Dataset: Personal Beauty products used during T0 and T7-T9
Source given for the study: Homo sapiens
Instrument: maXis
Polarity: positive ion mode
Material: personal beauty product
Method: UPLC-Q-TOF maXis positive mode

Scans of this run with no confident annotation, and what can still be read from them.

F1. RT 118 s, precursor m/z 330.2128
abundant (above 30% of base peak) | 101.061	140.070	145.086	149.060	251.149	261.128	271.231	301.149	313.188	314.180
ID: Precursor loses NH3 to 313.188. By mass alone: 101.061 C5H9O2+. No formula scored well. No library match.

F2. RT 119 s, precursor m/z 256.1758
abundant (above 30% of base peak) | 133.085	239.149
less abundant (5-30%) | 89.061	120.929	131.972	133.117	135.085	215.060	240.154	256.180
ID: Likely pentaethylene glycol, OCCOCCOCCOCCOCCO (C10H22O6, [M+NH4]+). A better scan would help confirm this. Estimated probability 0.82.
Peak formulas, by exact mass: m/z 239.149 C10H23O6+ (loss of NH3); m/z 133.085 C6H13O3+; m/z 89.061 C4H9O2+
Possible structures for C10H22O6 [M+NH4]+ (probability): pentaethylene glycol, OCCOCCOCCOCCOCCO, p=82%; none of these, p=18%

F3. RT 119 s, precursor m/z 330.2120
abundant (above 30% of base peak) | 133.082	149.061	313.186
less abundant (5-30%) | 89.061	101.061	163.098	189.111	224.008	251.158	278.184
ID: Precursor loses NH3 to 313.186. By mass alone: 101.061 C5H9O2+, 89.061 C4H9O2+. Commonly read as 89.061 (polyethylene glycol unit), though other structures fit. No formula scored well. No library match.

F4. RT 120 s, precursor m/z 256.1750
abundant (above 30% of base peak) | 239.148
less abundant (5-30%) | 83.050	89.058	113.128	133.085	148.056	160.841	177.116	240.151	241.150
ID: Likely pentaethylene glycol, OCCOCCOCCOCCOCCO (C10H22O6, [M+NH4]+). A better scan would help confirm this. Estimated probability 0.82.
Peak formulas, by exact mass: m/z 239.148 C10H23O6+ (loss of NH3); m/z 133.085 C6H13O3+; m/z 89.058 C4H9O2+; m/z 83.050 C5H7O+
Possible structures for C10H22O6 [M+NH4]+ (probability): pentaethylene glycol, OCCOCCOCCOCCOCCO, p=82%; none of these, p=18%

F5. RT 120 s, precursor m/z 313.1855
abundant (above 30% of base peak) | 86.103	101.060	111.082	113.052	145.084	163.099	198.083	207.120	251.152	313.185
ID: Best ion formula, uncertain: C13H29O8+. Some main peaks are unassigned, so the spectrum may be mixed.

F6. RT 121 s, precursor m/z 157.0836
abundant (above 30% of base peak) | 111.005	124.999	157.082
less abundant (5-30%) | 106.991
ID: Best ion formula, uncertain: C6H14NaO3+. This ion alone may not settle the call.

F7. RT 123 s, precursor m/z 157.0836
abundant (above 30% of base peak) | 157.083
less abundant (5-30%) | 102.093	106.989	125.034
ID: Best ion formula, uncertain: C6H14NaO3+. This ion alone may not settle the call.

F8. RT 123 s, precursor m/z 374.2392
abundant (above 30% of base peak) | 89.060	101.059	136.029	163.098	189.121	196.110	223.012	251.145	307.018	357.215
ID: By mass alone: 89.060 C4H9O2+. Commonly read as 89.060 (polyethylene glycol unit), though other structures fit. No formula scored well. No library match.

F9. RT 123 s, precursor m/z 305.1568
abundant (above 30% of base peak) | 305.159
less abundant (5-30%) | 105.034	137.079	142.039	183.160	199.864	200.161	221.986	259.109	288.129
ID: Composition C12H26NaO7+; not identified further. This ion alone may not settle the call.

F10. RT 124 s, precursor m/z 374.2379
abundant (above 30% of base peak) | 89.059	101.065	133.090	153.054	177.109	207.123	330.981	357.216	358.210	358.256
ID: Best ion formula, uncertain: C15H36NO9+. The call may need more than this one scan.

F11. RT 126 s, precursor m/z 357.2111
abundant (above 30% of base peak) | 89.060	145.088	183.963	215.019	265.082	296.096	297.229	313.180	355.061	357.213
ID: Composition C15H33O9+; not identified further. A better scan would help confirm this. Some main peaks are unassigned, so the spectrum may be mixed.

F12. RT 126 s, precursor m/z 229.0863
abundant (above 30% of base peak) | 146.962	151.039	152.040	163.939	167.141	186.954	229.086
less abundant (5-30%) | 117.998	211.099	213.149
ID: Ion C14H13O3+, likely [M+H]+ of C14H12O3; structure open. Some main peaks are unassigned, so the spectrum may be mixed.

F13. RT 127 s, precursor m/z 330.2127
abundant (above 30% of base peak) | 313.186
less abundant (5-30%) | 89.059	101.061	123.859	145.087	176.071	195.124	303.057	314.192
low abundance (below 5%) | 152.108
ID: Precursor loses NH3 to 313.186. By mass alone: 89.059 C4H9O2+. No formula scored well. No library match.

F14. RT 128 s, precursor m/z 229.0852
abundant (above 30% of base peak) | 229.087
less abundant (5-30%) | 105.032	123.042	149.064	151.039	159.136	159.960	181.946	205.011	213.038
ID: Best ion formula, uncertain: C14H13O3+.

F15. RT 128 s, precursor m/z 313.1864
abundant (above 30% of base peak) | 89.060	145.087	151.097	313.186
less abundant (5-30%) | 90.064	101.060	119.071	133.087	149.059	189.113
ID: By mass alone: 89.060 C4H9O2+. Commonly read as 89.060 (polyethylene glycol unit), though other structures fit. Tentative formulas, best first: C14H25N4O4+ (score 0.14, explains 71%). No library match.

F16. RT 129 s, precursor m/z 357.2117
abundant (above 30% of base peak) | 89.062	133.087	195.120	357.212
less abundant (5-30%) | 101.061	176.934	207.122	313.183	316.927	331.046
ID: Best ion formula, uncertain: C15H33O9+. Some main peaks are unassigned, so the spectrum may be mixed.

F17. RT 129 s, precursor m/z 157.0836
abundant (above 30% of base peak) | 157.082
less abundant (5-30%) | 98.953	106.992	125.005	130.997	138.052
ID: Best ion formula, uncertain: C6H14NaO3+. This ion alone may not settle the call.

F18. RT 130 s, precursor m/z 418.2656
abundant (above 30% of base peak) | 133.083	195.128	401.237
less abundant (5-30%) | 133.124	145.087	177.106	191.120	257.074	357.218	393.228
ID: Precursor loses NH3 to 401.237. By mass alone: 133.124 C7H17O2+. No formula scored well. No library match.

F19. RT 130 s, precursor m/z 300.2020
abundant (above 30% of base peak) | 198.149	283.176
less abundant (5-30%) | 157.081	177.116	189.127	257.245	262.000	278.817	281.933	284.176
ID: Composition C12H30NO7+; not identified further. A better scan would help confirm this.

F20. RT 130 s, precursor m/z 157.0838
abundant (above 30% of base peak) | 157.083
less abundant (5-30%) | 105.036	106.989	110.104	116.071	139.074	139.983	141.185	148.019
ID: Best ion formula, uncertain: C6H14NaO3+. This ion alone may not settle the call.

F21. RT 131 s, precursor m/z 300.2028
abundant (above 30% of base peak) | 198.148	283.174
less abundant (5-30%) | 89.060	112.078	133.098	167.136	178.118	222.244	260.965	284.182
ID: Best ion formula, uncertain: C12H30NO7+. This ion alone may not settle the call. Estimated probability 0.83.
Peak formulas, by exact mass: m/z 283.174 C12H27O7+ (loss of NH3); m/z 198.148 C11H20NO2+; m/z 89.060 C4H9O2+

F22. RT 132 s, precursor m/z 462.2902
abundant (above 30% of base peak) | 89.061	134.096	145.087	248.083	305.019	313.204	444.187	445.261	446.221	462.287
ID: Precursor loses NH3 to 445.261. By mass alone: 89.061 C4H9O2+. Commonly read as 89.061 (polyethylene glycol unit), though other structures fit. No formula scored well. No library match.

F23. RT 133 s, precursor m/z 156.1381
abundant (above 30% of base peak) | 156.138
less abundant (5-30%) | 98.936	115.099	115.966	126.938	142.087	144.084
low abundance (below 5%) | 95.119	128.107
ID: Ion C9H18NO+, likely [M+H]+ of C9H17NO; structure open.

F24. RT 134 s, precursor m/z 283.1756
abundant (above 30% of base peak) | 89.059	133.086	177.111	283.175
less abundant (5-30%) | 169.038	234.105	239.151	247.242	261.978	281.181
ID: Likely Hexaethylene glycol, OCCOCCOCCOCCOCCOCCO or a close isomer (C12H26O7, [M+H]+).

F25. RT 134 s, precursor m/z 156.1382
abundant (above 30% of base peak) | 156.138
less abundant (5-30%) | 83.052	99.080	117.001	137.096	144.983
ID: Best ion formula, uncertain: C9H18NO+.

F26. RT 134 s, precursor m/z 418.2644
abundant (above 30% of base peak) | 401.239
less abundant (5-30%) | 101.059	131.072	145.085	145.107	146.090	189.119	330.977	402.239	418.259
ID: Precursor loses NH3 to 401.239. By mass alone: 145.107 C5H13N4O+. No formula scored well. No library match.

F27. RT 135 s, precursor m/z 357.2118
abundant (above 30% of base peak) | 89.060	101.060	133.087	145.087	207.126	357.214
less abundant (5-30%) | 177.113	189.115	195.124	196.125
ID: Best ion formula, uncertain: C15H33O9+.

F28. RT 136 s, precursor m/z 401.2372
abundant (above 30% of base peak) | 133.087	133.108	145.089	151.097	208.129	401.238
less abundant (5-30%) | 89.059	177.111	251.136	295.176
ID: Best ion formula, uncertain: C17H37O10+.

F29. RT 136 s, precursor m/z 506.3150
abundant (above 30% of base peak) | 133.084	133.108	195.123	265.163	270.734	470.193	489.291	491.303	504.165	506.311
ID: No formula scored well. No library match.

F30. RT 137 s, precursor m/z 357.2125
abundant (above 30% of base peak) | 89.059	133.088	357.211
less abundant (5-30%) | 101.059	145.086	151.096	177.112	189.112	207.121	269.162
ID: Ion C15H33O9+, likely [M+H]+ of C15H32O9; structure open. Estimated probability 0.95.
Peak formulas, by exact mass: m/z 357.211 C15H33O9+ (precursor); m/z 207.121 C9H19O5+; m/z 189.112 C9H17O4+; m/z 177.112 C8H17O4+; m/z 151.096 C6H15O4+; m/z 145.086 C7H13O3+; m/z 101.059 C5H9O2+; m/z 89.059 C4H9O2+
Possible structures for C15H32O9 [M+H]+ (probability): 1,3-bis[2-[2-(2-hydroxyethoxy)ethoxy]ethoxy]propan-2-ol, OCCOCCOCCOCC(O)COCCOCCOCCO, p=8%; OCCOCCOCC(COCCOCCO)OCCOCCO, p=8%; OCCOCCOCCOCCOCCOCCOCC(O)CO, p=4%; none of these, p=80%

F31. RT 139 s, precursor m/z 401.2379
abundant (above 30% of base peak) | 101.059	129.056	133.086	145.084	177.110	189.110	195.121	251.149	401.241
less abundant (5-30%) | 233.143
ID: Composition C17H37O10+; not identified further. A better scan would help confirm this.

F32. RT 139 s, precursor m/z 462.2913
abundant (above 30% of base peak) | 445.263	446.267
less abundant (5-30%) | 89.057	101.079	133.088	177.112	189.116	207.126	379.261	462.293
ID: Ion C19H44NO11+, likely [M+NH4]+ of C19H40O11; structure open. Class: Glycerolipids. A better scan would help confirm this. Estimated probability 0.91.
Peak formulas, by exact mass: m/z 462.293 C19H44NO11+ (precursor); m/z 445.263 C19H41O11+ (loss of NH3); m/z 177.112 C8H17O4+

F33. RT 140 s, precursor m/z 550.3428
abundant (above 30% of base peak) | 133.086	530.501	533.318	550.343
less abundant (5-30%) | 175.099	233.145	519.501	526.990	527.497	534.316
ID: Precursor loses NH3 to 533.318. No formula scored well. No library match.

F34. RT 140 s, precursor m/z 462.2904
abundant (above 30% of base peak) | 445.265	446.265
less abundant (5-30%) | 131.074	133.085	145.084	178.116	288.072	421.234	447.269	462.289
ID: Ion C19H44NO11+, likely [M+NH4]+ of C19H40O11; structure open. Class: Glycerolipids. A better scan would help confirm this. Estimated probability 0.89.
Peak formulas, by exact mass: m/z 462.289 C19H44NO11+ (precursor); m/z 445.265 C19H41O11+ (loss of NH3); m/z 133.085 C6H13O3+
